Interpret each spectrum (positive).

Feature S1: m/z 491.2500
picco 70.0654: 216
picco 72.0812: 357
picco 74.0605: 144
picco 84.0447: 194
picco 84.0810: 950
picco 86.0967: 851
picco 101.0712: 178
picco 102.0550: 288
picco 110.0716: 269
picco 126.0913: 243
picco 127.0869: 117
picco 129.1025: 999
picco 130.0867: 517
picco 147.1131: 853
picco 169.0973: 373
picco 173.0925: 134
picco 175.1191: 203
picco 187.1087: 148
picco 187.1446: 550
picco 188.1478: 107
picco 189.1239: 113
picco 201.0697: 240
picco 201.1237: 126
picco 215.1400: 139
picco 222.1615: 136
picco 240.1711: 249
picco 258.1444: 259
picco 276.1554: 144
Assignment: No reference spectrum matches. Candidate ion formulas, none certain: C24H35N4O7+, score 0.12. Fragments with one fitting formula: 173.0925 C7H13N2O3+, 147.1131 C6H15N2O2+, 130.0867 C6H12NO2+, 129.1025 C6H13N2O+, 127.0869 C6H11N2O+, 110.0716 C5H8N3+, 102.0550 C4H8NO2+, 101.0712 C4H9N2O+, 86.0967 C5H12N+, 84.0810 C5H10N+, 84.0447 C4H6NO+, 74.0605 C3H8NO+, 72.0812 C4H10N+, 70.0654 C4H8N+. Retention 19 s.

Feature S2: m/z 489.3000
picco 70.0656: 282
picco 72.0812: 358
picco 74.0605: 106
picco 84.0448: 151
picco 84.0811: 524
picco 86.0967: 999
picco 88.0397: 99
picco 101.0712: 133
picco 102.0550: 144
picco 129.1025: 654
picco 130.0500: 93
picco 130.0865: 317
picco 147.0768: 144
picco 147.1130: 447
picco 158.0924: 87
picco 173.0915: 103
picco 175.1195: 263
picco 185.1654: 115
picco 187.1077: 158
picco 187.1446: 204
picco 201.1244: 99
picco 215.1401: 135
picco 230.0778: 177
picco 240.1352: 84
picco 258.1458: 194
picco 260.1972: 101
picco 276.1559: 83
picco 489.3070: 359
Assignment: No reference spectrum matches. No formula scored well. Fragments with one fitting formula: 158.0924 C6H12N3O2+, 147.1130 C6H15N2O2+, 147.0768 C5H11N2O3+, 130.0865 C6H12NO2+, 130.0500 C5H8NO3+, 129.1025 C6H13N2O+, 102.0550 C4H8NO2+, 101.0712 C4H9N2O+, 88.0397 C3H6NO2+, 86.0967 C5H12N+, 84.0811 C5H10N+, 84.0448 C4H6NO+, 74.0605 C3H8NO+, 72.0812 C4H10N+, 70.0656 C4H8N+. Retention 21 s.

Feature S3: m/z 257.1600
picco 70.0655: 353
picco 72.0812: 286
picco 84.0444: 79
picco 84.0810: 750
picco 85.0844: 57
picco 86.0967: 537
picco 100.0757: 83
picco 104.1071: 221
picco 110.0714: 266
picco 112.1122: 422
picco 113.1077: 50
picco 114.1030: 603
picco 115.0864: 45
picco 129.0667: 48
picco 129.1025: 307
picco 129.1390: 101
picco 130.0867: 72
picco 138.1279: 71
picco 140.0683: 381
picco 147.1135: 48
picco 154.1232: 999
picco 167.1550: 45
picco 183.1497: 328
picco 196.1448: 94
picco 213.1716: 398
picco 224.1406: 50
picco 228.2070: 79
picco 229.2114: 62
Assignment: Ion C11H21N4O3+, likely [M+H]+ of C11H20N4O3; structure open. (p = 0.76). Retention 47 s.
Peak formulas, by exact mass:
213.1716 C10H21N4O+
196.1448 C10H18N3O+
183.1497 C10H19N2O+
167.1550 C10H19N2+
154.1232 C9H16NO+
147.1135 C6H15N2O2+
138.1279 C9H16N+
130.0867 C6H12NO2+
129.1390 C7H17N2+
129.1025 C6H13N2O+
129.0667 C5H9N2O2+
115.0864 C5H11N2O+
114.1030 C5H12N3+
113.1077 C6H13N2+
112.1122 C7H14N+
110.0714 C5H8N3+
104.1071 C5H14NO+
100.0757 C5H10NO+
86.0967 C5H12N+
84.0810 C5H10N+
84.0444 C4H6NO+
72.0812 C4H10N+
70.0655 C4H8N+

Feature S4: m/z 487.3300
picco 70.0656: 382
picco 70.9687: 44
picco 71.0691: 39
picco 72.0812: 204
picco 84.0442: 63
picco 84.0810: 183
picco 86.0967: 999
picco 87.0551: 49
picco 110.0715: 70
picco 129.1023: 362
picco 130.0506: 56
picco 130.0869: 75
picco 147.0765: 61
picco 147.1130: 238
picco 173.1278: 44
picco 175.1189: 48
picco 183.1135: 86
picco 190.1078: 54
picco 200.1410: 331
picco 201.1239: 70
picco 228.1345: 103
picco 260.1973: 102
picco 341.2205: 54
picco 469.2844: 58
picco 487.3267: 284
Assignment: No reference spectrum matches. No formula scored well. Fragments with one fitting formula: 147.1130 C6H15N2O2+, 147.0765 C5H11N2O3+, 130.0869 C6H12NO2+, 130.0506 C5H8NO3+, 110.0715 C5H8N3+, 86.0967 C5H12N+, 84.0810 C5H10N+, 84.0442 C4H6NO+, 72.0812 C4H10N+, 70.0656 C4H8N+. Retention 50 s.

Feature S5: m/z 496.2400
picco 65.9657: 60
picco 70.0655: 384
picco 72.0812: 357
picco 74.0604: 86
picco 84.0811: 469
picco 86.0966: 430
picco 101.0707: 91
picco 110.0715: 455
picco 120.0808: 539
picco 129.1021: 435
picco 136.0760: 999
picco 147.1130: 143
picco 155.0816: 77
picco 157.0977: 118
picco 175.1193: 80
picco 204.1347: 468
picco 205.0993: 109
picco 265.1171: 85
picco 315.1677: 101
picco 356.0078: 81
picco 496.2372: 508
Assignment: Best ion formula, uncertain: C20H35N5NaO8+. This ion alone may not settle the call. (p = 0.55). Retention 52 s.
Peak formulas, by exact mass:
496.2372 precursor
265.1171 C11H18N2NaO4+
204.1347 C8H18N3O3+
175.1193 C6H15N4O2+
157.0977 C7H13N2O2+
155.0816 C7H11N2O2+
147.1130 C6H15N2O2+
136.0760 C8H10NO+
129.1021 C6H13N2O+
120.0808 C8H10N+
110.0715 C5H8N3+
101.0707 C4H9N2O+
86.0966 C5H12N+
84.0811 C5H10N+
74.0604 C3H8NO+
72.0812 C4H10N+
70.0655 C4H8N+

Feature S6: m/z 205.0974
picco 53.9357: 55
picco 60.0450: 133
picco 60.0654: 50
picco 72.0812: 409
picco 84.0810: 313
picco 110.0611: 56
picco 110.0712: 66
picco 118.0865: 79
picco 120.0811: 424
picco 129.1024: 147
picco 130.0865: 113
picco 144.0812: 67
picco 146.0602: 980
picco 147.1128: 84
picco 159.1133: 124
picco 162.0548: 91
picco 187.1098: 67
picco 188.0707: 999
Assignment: Likely Tryptophan, NC(Cc1c[nH]c2ccccc12)C(=O)O (C11H12N2O2, [M+H]+). Class: Indoles and derivatives. (p = 0.90). Retention 71 s.
Ranked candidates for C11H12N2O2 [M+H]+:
Tryptophan, NC(Cc1c[nH]c2ccccc12)C(=O)O, p=0.90
something else, p=0.10
Peak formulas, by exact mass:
188.0707 C11H10NO2+
162.0548 C9H8NO2+
146.0602 C9H8NO+
144.0812 C10H10N+
120.0811 C8H10N+
110.0611 C6H8NO+
84.0810 C5H10N+
60.0450 C2H6NO+

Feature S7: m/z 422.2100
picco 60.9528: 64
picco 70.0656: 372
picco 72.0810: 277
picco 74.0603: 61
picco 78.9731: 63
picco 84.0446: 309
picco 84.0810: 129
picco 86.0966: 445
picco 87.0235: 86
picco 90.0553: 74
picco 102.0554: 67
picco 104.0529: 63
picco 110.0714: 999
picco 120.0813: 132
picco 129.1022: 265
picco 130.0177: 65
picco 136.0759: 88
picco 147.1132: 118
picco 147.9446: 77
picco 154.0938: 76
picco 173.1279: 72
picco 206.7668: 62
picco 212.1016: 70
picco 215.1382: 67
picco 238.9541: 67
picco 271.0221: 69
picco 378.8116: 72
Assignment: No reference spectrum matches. No formula scored well. Fragments with one fitting formula: 147.1132 C6H15N2O2+, 136.0759 C8H10NO+, 120.0813 C8H10N+, 110.0714 C5H8N3+, 102.0554 C4H8NO2+, 90.0553 C3H8NO2+, 86.0966 C5H12N+, 84.0810 C5H10N+, 84.0446 C4H6NO+, 74.0603 C3H8NO+, 72.0810 C4H10N+, 70.0656 C4H8N+. Retention 83 s.

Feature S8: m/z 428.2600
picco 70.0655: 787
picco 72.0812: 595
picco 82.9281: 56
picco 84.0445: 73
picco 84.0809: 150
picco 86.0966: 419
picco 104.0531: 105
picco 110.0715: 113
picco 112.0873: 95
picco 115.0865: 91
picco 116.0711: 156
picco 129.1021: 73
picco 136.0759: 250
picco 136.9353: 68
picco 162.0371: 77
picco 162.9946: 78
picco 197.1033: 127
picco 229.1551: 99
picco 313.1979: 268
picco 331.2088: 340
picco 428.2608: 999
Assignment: Ion C18H34N7O5+, likely [M+H]+ of C18H33N7O5; structure open. (p = 0.80). Retention 91 s.
Ranked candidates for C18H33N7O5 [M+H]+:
CC(C)C(N)C(=O)NCC(=O)NC(CCCNC(=N)N)C(=O)N1CCCC1C(=O)O (in silico), p=0.10
something else, p=0.90
Peak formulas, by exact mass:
428.2608 precursor
331.2088 C13H27N6O4+
313.1979 C13H25N6O3+
229.1551 C11H21N2O3+
197.1033 C8H13N4O2+
136.0759 C8H10NO+
129.1021 C6H13N2O+
116.0711 C5H10NO2+
115.0865 C5H11N2O+
112.0873 C5H10N3+
110.0715 C5H8N3+
86.0966 C5H12N+
84.0809 C5H10N+
84.0445 C4H6NO+
72.0812 C4H10N+
70.0655 C4H8N+

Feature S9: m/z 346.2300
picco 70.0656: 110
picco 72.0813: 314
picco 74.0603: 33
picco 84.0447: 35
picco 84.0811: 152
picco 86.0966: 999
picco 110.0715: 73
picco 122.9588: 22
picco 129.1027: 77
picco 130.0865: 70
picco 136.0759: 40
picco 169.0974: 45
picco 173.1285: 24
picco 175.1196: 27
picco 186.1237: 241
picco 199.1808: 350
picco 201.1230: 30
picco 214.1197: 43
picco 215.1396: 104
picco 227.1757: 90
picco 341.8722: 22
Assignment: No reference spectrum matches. No formula scored well. Fragments with one fitting formula: 130.0865 C6H12NO2+, 129.1027 C6H13N2O+, 110.0715 C5H8N3+, 86.0966 C5H12N+, 84.0811 C5H10N+, 72.0813 C4H10N+, 70.0656 C4H8N+. Retention 108 s.

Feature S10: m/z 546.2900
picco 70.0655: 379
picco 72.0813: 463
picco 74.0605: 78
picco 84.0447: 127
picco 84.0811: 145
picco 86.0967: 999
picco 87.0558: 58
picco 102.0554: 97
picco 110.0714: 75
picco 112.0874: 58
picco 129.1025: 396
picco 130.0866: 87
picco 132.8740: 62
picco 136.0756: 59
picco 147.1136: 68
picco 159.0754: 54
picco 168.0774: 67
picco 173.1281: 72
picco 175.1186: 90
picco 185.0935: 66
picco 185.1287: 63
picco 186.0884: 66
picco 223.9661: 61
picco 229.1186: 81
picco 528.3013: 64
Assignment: Best ion formula, uncertain: C25H41N5NaO7+. This ion alone may not settle the call. (p = 0.76). Retention 116 s.
Peak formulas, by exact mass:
229.1186 C10H17N2O4+
185.1287 C9H17N2O2+
185.0935 C11H14NaO+
175.1186 C6H15N4O2+
173.1281 C8H17N2O2+
168.0774 C7H10N3O2+
147.1136 C6H15N2O2+
136.0756 C8H10NO+
130.0866 C6H12NO2+
129.1025 C6H13N2O+
112.0874 C5H10N3+
110.0714 C5H8N3+
102.0554 C4H8NO2+
87.0558 C3H7N2O+
86.0967 C5H12N+
84.0811 C5H10N+
84.0447 C4H6NO+
74.0605 C3H8NO+
72.0813 C4H10N+
70.0655 C4H8N+

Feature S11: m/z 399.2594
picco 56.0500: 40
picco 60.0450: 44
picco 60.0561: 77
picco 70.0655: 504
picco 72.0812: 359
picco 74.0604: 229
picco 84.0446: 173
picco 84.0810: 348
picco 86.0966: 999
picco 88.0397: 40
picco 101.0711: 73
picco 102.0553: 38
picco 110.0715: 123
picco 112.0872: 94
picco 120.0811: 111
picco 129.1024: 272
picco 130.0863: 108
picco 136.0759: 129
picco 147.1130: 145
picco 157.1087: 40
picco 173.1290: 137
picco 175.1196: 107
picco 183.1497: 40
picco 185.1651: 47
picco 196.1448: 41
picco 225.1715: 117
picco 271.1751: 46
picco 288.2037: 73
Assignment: Ion C19H35N4O5+, likely [M+H]+ of C19H34N4O5; structure open. This scan alone may not settle the call. (p = 0.83). Retention 119 s.
Peak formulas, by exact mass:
225.1715 C11H21N4O+
196.1448 C10H18N3O+
185.1651 C10H21N2O+
183.1497 C10H19N2O+
175.1196 C6H15N4O2+
173.1290 C8H17N2O2+
157.1087 C6H13N4O+
147.1130 C6H15N2O2+
136.0759 C8H10NO+
130.0863 C6H12NO2+
129.1024 C6H13N2O+
120.0811 C8H10N+
112.0872 C5H10N3+
110.0715 C5H8N3+
101.0711 C4H9N2O+
88.0397 C3H6NO2+
86.0966 C5H12N+
84.0810 C5H10N+
84.0446 C4H6NO+
74.0604 C3H8NO+
72.0812 C4H10N+
70.0655 C4H8N+
60.0450 C2H6NO+

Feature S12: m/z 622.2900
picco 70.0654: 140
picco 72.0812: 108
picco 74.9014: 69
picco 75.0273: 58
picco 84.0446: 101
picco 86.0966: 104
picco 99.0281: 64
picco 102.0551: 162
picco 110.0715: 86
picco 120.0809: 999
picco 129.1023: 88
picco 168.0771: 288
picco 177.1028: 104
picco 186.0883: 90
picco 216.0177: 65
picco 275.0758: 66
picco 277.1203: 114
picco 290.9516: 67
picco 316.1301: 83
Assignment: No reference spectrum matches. No formula scored well. Fragments with one fitting formula: 168.0771 C7H10N3O2+, 129.1023 C6H13N2O+, 120.0809 C8H10N+, 110.0715 C5H8N3+, 102.0551 C4H8NO2+, 86.0966 C5H12N+, 84.0446 C4H6NO+, 72.0812 C4H10N+, 70.0654 C4H8N+. Retention 121 s.

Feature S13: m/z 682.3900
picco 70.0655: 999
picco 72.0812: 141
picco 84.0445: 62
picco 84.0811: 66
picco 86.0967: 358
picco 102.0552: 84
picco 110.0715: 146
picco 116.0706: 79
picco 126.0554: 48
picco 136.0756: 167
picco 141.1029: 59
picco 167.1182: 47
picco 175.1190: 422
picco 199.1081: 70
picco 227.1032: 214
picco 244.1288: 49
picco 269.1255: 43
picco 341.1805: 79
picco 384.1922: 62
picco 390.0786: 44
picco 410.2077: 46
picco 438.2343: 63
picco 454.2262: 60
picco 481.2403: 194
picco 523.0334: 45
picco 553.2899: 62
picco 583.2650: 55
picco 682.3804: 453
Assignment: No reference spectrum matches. No formula scored well. Fragments with one fitting formula: 141.1029 C7H13N2O+, 116.0706 C5H10NO2+, 110.0715 C5H8N3+, 102.0552 C4H8NO2+, 86.0967 C5H12N+, 84.0811 C5H10N+, 84.0445 C4H6NO+, 72.0812 C4H10N+, 70.0655 C4H8N+. Retention 134 s.

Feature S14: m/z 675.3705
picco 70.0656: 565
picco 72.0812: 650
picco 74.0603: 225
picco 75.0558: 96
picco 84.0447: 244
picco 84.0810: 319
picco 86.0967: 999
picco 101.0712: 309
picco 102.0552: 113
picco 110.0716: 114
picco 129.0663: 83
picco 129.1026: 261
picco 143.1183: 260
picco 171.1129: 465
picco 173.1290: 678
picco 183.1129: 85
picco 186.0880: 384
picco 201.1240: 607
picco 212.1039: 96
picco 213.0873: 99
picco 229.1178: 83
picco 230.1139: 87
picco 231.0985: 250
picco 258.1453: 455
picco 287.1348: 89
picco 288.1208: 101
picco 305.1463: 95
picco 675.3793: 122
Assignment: Ion C28H51N8O11+, likely [M+H]+ of C28H50N8O11; structure open. Class: Carboxylic acids and derivatives. (p = 0.88). Retention 135 s.
Peak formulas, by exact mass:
258.1453 C11H20N3O4+
230.1139 C9H16N3O4+
229.1178 C10H17N2O4+
213.0873 C9H13N2O4+
212.1039 C9H14N3O3+
201.1240 C9H17N2O3+
186.0880 C7H12N3O3+
183.1129 C9H15N2O2+
173.1290 C8H17N2O2+
171.1129 C8H15N2O2+
143.1183 C7H15N2O+
129.1026 C6H13N2O+
129.0663 C5H9N2O2+
110.0716 C5H8N3+
102.0552 C4H8NO2+
101.0712 C4H9N2O+
86.0967 C5H12N+
84.0810 C5H10N+
84.0447 C4H6NO+
75.0558 C2H7N2O+
74.0603 C3H8NO+
72.0812 C4H10N+
70.0656 C4H8N+

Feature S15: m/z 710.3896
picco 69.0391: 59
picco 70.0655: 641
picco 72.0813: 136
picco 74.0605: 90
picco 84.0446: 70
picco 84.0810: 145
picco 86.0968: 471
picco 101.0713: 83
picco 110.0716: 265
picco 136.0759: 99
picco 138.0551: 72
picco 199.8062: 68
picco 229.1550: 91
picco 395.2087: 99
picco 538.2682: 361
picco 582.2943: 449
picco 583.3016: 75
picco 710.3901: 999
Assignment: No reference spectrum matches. No formula scored well. Fragments with one fitting formula: 138.0551 C7H8NO2+, 136.0759 C8H10NO+, 110.0716 C5H8N3+, 101.0713 C4H9N2O+, 86.0968 C5H12N+, 84.0810 C5H10N+, 84.0446 C4H6NO+, 74.0605 C3H8NO+, 72.0813 C4H10N+, 70.0655 C4H8N+. Retention 142 s.

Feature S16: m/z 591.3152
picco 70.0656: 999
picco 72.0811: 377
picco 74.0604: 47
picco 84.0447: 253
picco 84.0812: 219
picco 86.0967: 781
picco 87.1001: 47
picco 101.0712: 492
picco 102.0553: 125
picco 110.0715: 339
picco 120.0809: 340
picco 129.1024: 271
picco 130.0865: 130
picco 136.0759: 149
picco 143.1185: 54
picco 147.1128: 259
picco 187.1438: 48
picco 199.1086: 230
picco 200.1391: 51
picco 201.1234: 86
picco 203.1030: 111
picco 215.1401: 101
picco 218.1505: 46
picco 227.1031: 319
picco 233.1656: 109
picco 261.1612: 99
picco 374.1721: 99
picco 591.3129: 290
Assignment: Best ion formula, uncertain: C28H43N6O8+. (p = 0.50). Retention 145 s.
Peak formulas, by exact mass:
591.3129 precursor
374.1721 C19H24N3O5+
261.1612 C15H21N2O2+
233.1656 C14H21N2O+
227.1031 C10H15N2O4+
218.1505 C9H20N3O3+
215.1401 C10H19N2O3+
203.1030 C8H15N2O4+
201.1234 C9H17N2O3+
200.1391 C9H18N3O2+
199.1086 C9H15N2O3+
187.1438 C9H19N2O2+
147.1128 C6H15N2O2+
143.1185 C7H15N2O+
136.0759 C8H10NO+
130.0865 C6H12NO2+
129.1024 C6H13N2O+
120.0809 C8H10N+
110.0715 C5H8N3+
102.0553 C4H8NO2+
101.0712 C4H9N2O+
86.0967 C5H12N+
84.0812 C5H10N+
84.0447 C4H6NO+
74.0604 C3H8NO+
72.0811 C4H10N+
70.0656 C4H8N+

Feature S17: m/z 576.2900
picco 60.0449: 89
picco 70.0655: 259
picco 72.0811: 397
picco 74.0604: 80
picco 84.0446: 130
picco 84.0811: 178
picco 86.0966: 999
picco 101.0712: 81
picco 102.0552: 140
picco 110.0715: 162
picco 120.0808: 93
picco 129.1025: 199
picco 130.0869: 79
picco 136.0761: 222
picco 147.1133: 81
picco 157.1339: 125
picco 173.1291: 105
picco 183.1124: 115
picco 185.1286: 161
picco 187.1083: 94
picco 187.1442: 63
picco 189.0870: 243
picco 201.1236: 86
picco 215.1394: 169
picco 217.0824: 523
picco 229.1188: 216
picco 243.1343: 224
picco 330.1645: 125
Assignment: Ion C24H42N5O11+, likely [M+H]+ of C24H41N5O11; structure open. This scan alone may not settle the call. (p = 0.87). Retention 154 s.
Peak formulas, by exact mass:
243.1343 C11H19N2O4+
229.1188 C10H17N2O4+
217.0824 C8H13N2O5+
215.1394 C10H19N2O3+
201.1236 C9H17N2O3+
189.0870 C7H13N2O4+
187.1442 C9H19N2O2+
187.1083 C8H15N2O3+
185.1286 C9H17N2O2+
183.1124 C9H15N2O2+
173.1291 C8H17N2O2+
157.1339 C8H17N2O+
147.1133 C6H15N2O2+
136.0761 C8H10NO+
130.0869 C6H12NO2+
129.1025 C6H13N2O+
120.0808 C8H10N+
110.0715 C5H8N3+
102.0552 C4H8NO2+
101.0712 C4H9N2O+
86.0966 C5H12N+
84.0811 C5H10N+
84.0446 C4H6NO+
74.0604 C3H8NO+
72.0811 C4H10N+
70.0655 C4H8N+
60.0449 C2H6NO+

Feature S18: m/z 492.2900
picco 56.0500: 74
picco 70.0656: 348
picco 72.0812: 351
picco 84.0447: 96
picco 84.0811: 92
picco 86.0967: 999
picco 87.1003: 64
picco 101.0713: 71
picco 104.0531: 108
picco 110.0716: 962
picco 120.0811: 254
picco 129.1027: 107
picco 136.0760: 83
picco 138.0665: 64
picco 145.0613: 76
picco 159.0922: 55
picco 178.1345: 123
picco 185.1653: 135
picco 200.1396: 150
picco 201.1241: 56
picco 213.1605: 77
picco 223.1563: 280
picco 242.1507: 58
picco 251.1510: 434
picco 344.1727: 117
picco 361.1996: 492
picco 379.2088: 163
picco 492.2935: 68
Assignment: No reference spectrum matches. Candidate ion formulas, none certain: C26H42N3O4S+, score 0.39. Fragments with one fitting formula: 159.0922 C10H11N2+, 145.0613 C5H9N2O3+, 138.0665 C6H8N3O+, 136.0760 C8H10NO+, 129.1027 C6H13N2O+, 120.0811 C8H10N+, 110.0716 C5H8N3+, 101.0713 C4H9N2O+, 86.0967 C5H12N+, 84.0811 C5H10N+, 84.0447 C4H6NO+, 72.0812 C4H10N+, 70.0656 C4H8N+, 56.0500 C3H6N+. Retention 186 s.

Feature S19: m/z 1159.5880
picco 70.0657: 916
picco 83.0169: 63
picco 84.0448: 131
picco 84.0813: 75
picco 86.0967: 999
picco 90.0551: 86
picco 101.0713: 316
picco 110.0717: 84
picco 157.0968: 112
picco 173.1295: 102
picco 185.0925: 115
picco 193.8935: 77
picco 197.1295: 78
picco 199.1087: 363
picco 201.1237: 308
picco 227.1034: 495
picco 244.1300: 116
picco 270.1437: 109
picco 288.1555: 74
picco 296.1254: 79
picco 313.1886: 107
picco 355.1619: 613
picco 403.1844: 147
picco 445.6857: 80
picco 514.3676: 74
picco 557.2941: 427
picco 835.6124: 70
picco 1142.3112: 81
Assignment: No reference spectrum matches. No formula scored well. Fragments with one fitting formula: 110.0717 C5H8N3+, 101.0713 C4H9N2O+, 90.0551 C3H8NO2+, 86.0967 C5H12N+, 84.0813 C5H10N+, 84.0448 C4H6NO+, 70.0657 C4H8N+. Retention 193 s.

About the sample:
Source: Mus musculus
Mass spectrometer: Q Exactive
Preparation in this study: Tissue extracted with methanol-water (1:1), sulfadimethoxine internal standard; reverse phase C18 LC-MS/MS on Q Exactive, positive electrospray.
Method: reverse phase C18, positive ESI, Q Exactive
Extract: methanol-water (1:1)
Dataset: ABX 3D Mouse Plates 1-16
Repository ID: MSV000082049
